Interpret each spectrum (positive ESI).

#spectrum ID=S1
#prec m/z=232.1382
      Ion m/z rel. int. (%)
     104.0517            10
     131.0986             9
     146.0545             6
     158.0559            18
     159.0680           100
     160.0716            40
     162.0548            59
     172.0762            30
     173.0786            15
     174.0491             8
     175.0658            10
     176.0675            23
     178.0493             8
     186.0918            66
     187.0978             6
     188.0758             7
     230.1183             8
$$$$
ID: Reads as calcium adduct ion (CaC13H22N+). This scan alone may not settle the call. It comes off at 3.5 min.

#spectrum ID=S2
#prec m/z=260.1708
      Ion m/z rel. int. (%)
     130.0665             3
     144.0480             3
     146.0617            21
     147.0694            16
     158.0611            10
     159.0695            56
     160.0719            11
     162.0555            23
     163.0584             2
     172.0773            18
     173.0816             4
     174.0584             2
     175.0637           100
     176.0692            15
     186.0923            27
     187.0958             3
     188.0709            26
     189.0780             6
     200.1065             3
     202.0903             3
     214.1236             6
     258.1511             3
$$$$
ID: Reads as calcium adduct ion (CaC15H26N+). It comes off at 4.0 min.

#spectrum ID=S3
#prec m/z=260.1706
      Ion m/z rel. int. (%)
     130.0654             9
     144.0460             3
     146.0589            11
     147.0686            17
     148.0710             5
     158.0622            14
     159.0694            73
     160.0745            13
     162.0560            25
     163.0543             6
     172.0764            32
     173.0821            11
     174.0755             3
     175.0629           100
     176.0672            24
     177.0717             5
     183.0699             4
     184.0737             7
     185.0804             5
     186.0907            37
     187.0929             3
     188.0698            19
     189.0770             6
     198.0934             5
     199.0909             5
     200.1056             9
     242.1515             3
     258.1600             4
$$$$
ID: Reads as calcium adduct ion (CaC15H26N+). It comes off at 3.6 min.

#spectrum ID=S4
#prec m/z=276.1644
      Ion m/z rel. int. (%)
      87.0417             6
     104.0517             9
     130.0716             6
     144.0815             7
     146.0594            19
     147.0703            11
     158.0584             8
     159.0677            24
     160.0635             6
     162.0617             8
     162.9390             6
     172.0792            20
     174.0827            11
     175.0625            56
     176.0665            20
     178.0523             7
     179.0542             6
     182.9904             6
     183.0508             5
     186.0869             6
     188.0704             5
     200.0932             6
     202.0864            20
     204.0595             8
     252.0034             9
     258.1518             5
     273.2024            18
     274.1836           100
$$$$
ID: Reads as calcium adduct ion (CaC15H26NO+). This scan alone may not settle the call. It comes off at 3.9 min.

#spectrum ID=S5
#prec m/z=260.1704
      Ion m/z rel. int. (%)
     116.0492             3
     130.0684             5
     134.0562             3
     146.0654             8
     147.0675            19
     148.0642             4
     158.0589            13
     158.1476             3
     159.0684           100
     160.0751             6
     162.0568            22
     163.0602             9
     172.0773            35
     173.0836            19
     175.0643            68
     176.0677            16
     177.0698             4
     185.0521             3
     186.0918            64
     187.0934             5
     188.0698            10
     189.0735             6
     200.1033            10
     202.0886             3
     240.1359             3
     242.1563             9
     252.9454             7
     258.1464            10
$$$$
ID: Reads as calcium adduct ion (CaC15H26N+). It comes off at 3.5 min.

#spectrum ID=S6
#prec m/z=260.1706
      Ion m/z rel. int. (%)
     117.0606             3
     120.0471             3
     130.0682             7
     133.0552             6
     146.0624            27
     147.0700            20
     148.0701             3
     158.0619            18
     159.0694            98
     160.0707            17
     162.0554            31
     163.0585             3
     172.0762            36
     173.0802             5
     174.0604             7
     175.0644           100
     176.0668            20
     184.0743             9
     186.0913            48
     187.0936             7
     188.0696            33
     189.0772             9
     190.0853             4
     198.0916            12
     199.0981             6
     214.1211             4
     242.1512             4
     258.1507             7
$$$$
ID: Reads as calcium adduct ion (CaC15H26N+). It comes off at 3.7 min.

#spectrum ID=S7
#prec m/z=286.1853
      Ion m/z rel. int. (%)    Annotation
     104.0451            10
     120.0448            10     C7H6NO+
     146.0601            25     C9H8NO+
     156.0864            15
     158.0616            34    C10H8NO+
     159.0672            80
     160.0779            47
     162.0536            26    C9H8NO2+
     168.0720            16
     171.0683             9
     172.0701            27
     173.0855             9
     174.0538            12   C10H8NO2+
     175.0643            26
     176.0730            12
     184.0784            63
     185.0777            16
     186.0819            19
     187.0566            10
     198.0894           100   C13H12NO+
     199.0983            16
     201.0754            18
     202.0838             9  C12H12NO2+
     210.0854            14
     212.1073            19   C14H14NO+
     214.1167            12
     216.1054            14
     270.1807            20
$$$$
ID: Tentatively CCCCCC=CCc1c(C)c(O)c2ccccc2[n+]1[O-] or a related isomer (C18H23NO2, [M+H]+). It comes off at 3.9 min.
Candidates for C18H23NO2 [M+H]+, with the chance of each: CCCCCC=CCc1c(C)c(O)c2ccccc2[n+]1[O-] (0.19); not listed (0.81)

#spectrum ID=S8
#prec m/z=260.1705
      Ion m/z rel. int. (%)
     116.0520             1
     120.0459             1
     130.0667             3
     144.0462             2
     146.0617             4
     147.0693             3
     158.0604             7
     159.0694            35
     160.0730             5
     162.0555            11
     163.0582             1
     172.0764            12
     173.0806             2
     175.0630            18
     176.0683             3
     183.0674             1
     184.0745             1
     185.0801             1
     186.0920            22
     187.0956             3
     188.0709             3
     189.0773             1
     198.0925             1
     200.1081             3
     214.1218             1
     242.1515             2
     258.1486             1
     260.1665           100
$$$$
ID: Reads as calcium adduct ion (CaC15H26N+). It comes off at 3.8 min.

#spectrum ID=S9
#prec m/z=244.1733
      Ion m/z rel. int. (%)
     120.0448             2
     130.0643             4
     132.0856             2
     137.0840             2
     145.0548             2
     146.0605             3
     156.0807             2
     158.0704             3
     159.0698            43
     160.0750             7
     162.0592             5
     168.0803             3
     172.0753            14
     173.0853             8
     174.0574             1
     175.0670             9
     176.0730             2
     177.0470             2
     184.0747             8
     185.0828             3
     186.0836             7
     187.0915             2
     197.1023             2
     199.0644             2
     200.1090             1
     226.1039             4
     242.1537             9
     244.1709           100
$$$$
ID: Likely formula C16H21NO ([M+H]+, ion C16H22NO+). It comes off at 3.8 min.

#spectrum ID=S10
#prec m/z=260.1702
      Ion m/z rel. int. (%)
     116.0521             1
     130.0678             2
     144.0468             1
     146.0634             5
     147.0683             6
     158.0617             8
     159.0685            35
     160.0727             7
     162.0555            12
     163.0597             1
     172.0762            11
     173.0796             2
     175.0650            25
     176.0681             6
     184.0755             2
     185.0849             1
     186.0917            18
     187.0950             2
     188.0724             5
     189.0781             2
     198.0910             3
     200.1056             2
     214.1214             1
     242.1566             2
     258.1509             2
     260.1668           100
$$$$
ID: Reads as calcium adduct ion (CaC15H26N+). It comes off at 3.9 min.

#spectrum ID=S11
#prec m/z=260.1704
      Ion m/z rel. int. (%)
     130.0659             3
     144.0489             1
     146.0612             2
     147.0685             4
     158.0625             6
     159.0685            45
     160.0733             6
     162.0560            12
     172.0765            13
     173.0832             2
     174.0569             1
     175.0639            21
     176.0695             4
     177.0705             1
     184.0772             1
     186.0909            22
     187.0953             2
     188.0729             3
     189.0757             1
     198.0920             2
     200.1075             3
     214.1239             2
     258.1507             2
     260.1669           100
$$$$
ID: Reads as calcium adduct ion (CaC15H26N+). It comes off at 3.8 min.

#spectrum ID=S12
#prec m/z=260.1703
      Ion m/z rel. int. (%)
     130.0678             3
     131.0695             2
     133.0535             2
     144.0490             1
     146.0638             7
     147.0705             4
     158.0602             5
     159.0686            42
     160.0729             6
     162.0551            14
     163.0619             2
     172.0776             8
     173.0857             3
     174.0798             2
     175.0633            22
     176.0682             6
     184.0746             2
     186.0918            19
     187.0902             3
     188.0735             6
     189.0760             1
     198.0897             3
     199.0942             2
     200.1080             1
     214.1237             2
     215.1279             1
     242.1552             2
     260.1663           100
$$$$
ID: Reads as calcium adduct ion (CaC15H26N+). It comes off at 3.5 min.

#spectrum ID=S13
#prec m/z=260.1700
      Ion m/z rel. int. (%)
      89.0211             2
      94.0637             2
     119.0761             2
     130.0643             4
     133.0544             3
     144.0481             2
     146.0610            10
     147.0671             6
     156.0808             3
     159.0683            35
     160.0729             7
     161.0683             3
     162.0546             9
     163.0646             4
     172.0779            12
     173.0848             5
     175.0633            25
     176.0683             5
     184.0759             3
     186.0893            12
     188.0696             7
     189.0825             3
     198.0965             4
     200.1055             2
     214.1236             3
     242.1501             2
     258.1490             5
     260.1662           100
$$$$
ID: Reads as calcium adduct ion (CaC15H26N+). It comes off at 3.3 min.

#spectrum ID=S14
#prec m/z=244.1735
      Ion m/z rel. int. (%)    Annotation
      70.0637             2      C4H8N+
      92.0593             2
     118.0628             2
     130.0655             8      C9H8N+
     131.0723             3
     133.8790             2
     145.0471             3
     146.0660             3
     147.0646             7
     158.0584             6    C10H8NO+
     159.0695            54
     160.0776             4
     167.0736             1
     168.0802             3
     172.0758            18   C11H10NO+
     173.0825             4
     174.0898             3   C11H12NO+
     175.0628            20
     176.0606             3
     184.0758            14
     185.0865             7
     186.0869             5
     187.0915             2
     188.0779             3
     189.0695             2
     215.9929             1
     242.1509            11
     244.1702           100 C16H22NO+ precursor
$$$$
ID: Likely formula C16H21NO ([M+H]+, ion C16H22NO+). It comes off at 3.9 min.

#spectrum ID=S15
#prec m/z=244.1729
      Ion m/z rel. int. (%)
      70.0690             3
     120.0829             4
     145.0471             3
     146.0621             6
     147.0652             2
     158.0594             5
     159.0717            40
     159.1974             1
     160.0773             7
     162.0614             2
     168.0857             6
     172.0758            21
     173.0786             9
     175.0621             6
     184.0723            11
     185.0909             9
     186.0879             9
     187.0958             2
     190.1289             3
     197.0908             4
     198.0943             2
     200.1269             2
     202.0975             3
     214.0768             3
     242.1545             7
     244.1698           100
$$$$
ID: Tentative composition C16H22NO+. This scan alone may not settle the call. It comes off at 3.7 min.

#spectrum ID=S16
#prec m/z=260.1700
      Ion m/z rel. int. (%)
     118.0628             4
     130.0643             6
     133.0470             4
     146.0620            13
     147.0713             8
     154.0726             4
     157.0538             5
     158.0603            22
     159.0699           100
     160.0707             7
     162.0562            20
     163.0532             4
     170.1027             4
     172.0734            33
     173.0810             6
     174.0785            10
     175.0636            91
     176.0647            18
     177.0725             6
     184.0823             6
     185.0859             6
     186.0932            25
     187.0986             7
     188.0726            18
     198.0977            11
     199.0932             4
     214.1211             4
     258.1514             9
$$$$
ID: Reads as calcium adduct ion (CaC15H26N+). It comes off at 3.4 min.

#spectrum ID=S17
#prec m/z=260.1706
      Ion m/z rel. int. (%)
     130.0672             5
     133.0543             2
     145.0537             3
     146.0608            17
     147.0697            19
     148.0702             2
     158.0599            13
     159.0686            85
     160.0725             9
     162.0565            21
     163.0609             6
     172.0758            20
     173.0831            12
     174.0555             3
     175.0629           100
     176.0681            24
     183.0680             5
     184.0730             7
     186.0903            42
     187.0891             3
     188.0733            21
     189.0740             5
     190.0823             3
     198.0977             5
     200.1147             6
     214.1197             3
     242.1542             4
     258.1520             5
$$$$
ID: Reads as calcium adduct ion (CaC15H26N+). It comes off at 3.7 min.

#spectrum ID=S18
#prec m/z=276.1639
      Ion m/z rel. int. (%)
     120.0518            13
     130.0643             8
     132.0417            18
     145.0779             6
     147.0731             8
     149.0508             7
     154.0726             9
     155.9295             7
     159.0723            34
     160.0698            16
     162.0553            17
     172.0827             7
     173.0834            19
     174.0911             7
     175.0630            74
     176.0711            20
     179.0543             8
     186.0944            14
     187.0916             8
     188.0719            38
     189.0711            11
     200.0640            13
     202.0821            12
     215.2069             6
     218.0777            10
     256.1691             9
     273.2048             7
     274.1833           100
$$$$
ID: Reads as calcium adduct ion (CaC15H26NO+). This scan alone may not settle the call. It comes off at 4.0 min.

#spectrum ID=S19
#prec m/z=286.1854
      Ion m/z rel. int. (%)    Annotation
     130.0692            21
     146.0623            12
     147.0713            12
     158.0599            28    C10H8NO+
     159.0677            89
     160.0787            37
     162.0565            15    C9H8NO2+
     168.0804            10    C12H10N+
     171.0669            15
     172.0785            45
     173.0819            11
     174.0599            17
     175.0640            33
     183.0726            39
     184.0774           100   C12H10NO+
     185.0821            33
     186.0875            39
     188.0724            34  C11H10NO2+
     198.0936            68   C13H12NO+
     200.0790            14
     201.0842            14
     212.1110            11
     213.1082            13
     216.1056            10
     226.1283            13
     240.1360            27   C16H18NO+
     258.1829            10   C17H24NO+
     270.1783            13
$$$$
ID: [M+H]+ of C18H23NO2; best candidate, uncertain: 1-hydroxy-2-(non-1-en-1-yl)quinolin-4-one, CCCCCCCC=Cc1cc(=O)c2ccccc2n1O. It comes off at 4.0 min.
Candidates for C18H23NO2 [M+H]+, with the chance of each: 1-hydroxy-2-(non-1-en-1-yl)quinolin-4-one, CCCCCCCC=Cc1cc(=O)c2ccccc2n1O (0.56); CCCCCC=CCc1c(C)c(O)c2ccccc2[n+]1[O-] (0.17); not listed (0.27)

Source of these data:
Organism or sample type: Pseudomonas aeruginosa
Acquired on: microTOF LC
Sample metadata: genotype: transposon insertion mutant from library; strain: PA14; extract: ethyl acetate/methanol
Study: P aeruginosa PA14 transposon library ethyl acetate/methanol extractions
